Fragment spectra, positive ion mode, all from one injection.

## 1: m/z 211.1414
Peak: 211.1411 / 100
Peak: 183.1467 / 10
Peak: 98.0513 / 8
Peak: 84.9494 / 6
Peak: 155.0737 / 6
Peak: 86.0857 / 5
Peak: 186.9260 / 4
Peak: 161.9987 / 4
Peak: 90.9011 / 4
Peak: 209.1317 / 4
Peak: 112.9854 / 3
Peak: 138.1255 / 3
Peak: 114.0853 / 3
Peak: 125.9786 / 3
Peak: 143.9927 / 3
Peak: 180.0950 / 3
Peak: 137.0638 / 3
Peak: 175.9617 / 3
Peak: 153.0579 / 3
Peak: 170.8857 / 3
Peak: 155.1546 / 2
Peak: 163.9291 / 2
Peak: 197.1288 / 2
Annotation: Mass differences fit CO to 183.1467. No confident formula. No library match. Eluted at 13.0 min.

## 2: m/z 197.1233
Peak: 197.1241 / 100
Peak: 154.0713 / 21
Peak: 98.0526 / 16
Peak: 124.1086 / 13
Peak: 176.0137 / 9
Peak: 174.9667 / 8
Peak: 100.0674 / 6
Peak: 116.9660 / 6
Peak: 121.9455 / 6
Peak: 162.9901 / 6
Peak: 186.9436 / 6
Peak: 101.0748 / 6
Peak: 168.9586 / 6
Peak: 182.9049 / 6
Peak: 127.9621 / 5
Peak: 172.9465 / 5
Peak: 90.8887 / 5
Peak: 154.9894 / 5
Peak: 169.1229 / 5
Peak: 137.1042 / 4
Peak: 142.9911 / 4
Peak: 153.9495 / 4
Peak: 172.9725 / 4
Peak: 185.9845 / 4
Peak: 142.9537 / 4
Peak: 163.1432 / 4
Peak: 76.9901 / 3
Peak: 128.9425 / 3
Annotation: No confident formula. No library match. Eluted at 10.3 min.

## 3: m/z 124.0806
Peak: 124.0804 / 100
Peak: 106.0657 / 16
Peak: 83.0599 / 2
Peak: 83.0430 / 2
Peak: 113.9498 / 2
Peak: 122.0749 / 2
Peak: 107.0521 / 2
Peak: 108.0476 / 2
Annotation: No confident formula. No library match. Eluted at 9.9 min.

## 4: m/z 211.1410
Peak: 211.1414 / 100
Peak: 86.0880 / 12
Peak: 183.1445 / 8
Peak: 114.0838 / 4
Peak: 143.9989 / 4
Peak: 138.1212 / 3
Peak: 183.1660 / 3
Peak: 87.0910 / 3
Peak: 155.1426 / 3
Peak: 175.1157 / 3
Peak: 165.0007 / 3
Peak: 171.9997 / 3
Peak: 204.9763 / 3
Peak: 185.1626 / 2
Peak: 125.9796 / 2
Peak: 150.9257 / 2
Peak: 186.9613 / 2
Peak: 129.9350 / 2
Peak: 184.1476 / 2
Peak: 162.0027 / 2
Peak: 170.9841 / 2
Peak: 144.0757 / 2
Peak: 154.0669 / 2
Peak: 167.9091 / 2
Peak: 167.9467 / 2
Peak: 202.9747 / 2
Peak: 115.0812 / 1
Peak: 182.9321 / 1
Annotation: Mass differences fit CO to 183.1445. No confident formula. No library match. Eluted at 10.8 min.

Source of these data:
Species named by the depositors: Homo sapiens
Instrument: maXis
Method: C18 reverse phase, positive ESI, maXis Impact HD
Material: culture supernatant
Medium: tryptic soy broth
Extract: SPE, 100% methanol elution
Setting: aerobic
Strain: Enterococcus faecalis TUSoD Ef11
Project: HMP cultures full set
